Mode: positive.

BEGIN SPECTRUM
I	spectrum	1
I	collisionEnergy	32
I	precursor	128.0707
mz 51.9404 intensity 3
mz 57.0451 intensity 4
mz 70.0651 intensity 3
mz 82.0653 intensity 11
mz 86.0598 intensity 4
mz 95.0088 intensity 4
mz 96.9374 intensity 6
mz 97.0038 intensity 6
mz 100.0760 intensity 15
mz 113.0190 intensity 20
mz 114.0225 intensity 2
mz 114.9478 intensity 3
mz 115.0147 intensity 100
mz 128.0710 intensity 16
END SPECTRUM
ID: Ion formula C6H10NO2+; adduct and structure open. This scan alone may not settle the call. Much of the strong signal is not assigned to this ion. The spectrum may be mixed. It comes off at 727 s.

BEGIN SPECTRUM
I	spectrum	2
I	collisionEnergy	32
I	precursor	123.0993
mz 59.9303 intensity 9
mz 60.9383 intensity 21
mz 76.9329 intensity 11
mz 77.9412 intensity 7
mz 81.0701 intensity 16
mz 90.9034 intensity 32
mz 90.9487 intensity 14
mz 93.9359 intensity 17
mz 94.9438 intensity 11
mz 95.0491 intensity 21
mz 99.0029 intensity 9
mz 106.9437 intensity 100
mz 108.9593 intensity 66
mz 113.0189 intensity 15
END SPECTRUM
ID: Unknown. The spectrum may be mixed. It comes off at 725 s.

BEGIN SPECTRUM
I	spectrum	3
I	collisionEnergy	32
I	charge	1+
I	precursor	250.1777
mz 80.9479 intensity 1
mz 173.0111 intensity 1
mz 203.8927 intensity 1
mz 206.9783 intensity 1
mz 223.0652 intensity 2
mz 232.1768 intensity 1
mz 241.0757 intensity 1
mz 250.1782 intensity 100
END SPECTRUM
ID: Ion formula C13H25NNaO2+; adduct and structure open. This ion alone may not settle the call. It comes off at 725 s.

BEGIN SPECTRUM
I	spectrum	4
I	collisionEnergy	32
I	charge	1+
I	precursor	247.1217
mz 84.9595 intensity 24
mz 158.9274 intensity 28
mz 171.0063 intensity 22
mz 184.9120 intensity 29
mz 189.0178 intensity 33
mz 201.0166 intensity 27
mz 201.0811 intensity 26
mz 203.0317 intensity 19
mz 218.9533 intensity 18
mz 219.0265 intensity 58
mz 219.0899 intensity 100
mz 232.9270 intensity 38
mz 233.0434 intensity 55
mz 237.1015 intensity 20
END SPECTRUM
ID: Mass differences fit C2H4 to 219.0899. The spectrum may be mixed. It comes off at 724 s.

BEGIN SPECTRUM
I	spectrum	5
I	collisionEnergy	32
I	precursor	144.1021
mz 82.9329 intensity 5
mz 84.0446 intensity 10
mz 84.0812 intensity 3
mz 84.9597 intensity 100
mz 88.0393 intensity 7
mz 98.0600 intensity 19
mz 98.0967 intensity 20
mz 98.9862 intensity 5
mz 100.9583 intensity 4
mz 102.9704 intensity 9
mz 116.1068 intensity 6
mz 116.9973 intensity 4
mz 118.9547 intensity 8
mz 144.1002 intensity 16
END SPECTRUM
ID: Ion formula C7H14NO2+; adduct and structure open. Much of the strong signal is not assigned to this ion. It comes off at 725 s.

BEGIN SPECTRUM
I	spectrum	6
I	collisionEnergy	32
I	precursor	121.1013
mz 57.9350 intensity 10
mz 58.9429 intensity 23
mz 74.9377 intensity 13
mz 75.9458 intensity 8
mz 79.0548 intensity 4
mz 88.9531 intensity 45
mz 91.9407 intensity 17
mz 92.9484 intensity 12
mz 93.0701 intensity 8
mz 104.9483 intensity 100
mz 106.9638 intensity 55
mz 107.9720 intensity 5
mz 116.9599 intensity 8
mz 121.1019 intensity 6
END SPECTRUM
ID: Likely inorganic or metal-containing ion. The spectrum may be mixed. It comes off at 726 s.

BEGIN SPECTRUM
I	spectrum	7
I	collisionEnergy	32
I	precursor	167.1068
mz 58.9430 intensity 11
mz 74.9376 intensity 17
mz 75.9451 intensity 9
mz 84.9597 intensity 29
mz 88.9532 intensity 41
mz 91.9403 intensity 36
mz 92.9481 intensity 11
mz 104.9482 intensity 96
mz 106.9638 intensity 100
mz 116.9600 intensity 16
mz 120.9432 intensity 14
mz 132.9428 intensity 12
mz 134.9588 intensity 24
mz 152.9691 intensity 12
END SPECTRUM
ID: Likely inorganic or metal-containing ion. The spectrum may be mixed. It comes off at 726 s.

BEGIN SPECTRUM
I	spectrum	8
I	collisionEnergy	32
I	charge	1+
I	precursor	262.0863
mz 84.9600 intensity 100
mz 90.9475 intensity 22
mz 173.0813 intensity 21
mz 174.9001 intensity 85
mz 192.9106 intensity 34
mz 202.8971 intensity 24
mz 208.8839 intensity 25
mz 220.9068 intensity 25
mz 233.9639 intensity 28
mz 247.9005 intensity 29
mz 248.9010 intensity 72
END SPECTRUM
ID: Likely iron adduct ion: FeC10H22O4+. This scan alone may not settle the call. The spectrum may be mixed. It comes off at 724 s.

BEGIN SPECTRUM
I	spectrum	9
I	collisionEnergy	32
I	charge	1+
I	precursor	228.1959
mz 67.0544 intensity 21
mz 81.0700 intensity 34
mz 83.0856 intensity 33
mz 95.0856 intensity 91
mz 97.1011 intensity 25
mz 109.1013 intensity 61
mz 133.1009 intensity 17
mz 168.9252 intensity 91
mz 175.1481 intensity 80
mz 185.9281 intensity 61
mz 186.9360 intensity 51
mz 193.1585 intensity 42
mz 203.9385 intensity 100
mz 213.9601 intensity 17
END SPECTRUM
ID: Ion formula C13H26NO2+; adduct and structure open. It comes off at 727 s.
Assigned peaks: 193.1585 C13H21O+ (H2O + NH3 lost) | 175.1481 C13H19+ (2 H2O + NH3 lost) | 133.1009 C10H13+ (C3H13NO2 lost) | 109.1013 C8H13+ | 97.1011 C7H13+ | 95.0856 C7H11+ | 83.0856 C6H11+ | 81.0700 C6H9+ | 67.0544 C5H7+

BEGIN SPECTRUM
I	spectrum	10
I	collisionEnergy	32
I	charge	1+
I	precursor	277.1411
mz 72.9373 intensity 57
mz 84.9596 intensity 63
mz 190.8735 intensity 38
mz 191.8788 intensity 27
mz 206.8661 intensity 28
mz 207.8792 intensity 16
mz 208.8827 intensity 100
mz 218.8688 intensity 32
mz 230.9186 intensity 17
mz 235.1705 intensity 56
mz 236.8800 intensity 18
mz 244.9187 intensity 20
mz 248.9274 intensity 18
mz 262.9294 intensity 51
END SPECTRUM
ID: Likely inorganic or metal-containing ion. It comes off at 726 s.

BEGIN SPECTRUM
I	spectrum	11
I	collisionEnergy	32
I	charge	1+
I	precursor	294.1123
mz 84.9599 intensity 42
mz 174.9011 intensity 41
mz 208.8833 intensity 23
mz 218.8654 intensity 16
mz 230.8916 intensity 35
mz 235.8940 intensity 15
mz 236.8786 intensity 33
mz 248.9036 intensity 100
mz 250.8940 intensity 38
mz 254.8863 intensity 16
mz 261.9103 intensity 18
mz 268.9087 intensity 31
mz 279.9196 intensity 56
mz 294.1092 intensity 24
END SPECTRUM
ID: Likely iron adduct ion: FeC11H26O5+. This scan alone may not settle the call. The spectrum may be mixed. It comes off at 724 s.

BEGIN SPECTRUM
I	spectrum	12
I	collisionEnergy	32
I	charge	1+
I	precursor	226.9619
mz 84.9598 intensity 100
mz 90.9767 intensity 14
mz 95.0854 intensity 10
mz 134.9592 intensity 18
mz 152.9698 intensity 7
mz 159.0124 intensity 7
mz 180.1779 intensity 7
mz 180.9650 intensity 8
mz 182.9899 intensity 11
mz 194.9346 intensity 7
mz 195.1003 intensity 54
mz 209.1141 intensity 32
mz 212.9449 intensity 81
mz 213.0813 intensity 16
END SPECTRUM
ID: Not annotated. The spectrum may be mixed. It comes off at 726 s.

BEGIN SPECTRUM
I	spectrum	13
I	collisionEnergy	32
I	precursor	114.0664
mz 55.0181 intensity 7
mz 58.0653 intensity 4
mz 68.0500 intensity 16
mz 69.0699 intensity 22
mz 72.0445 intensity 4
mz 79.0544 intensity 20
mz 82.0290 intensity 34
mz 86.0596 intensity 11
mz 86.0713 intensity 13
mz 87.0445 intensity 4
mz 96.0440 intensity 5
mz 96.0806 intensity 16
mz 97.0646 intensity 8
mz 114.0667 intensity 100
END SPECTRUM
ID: Tentative composition C4H8N3O+. The spectrum may be mixed. It comes off at 727 s.

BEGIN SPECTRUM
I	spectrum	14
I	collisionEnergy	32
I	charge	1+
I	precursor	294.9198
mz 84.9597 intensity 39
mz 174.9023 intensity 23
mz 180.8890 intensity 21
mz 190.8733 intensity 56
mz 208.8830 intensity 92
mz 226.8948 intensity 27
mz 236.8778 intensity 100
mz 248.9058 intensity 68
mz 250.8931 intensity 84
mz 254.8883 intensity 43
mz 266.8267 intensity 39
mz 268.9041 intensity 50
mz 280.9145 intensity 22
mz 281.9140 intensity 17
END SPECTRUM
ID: Likely inorganic or metal-containing ion. It comes off at 724 s.

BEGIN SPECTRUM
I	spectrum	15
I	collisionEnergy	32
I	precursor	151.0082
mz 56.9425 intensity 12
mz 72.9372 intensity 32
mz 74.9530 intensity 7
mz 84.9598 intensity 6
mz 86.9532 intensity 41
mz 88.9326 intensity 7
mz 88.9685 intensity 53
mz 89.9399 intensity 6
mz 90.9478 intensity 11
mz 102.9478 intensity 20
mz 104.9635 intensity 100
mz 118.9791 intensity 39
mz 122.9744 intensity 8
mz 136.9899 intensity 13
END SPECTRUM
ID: Likely inorganic or metal-containing ion. It comes off at 726 s.

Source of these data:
Organism: Homo sapiens
Instrument: Thermo Q Exactive HF-X Orbitrap
Preparation in this study: Seminal plasma (50 µL) extracted with methanol containing tryptophan-d5, dried, reconstituted in water-methanol; reversed-phase UPLC HSS T3 C18, Q Exactive HF-X Orbitrap.
Run details: run type: standard; material: NIST SRM 1950 blood plasma; chromatography: Reversed phase; Acquity UPLC HSS T3 C18 (100 x 2.1mm, 1.8um)
Dataset: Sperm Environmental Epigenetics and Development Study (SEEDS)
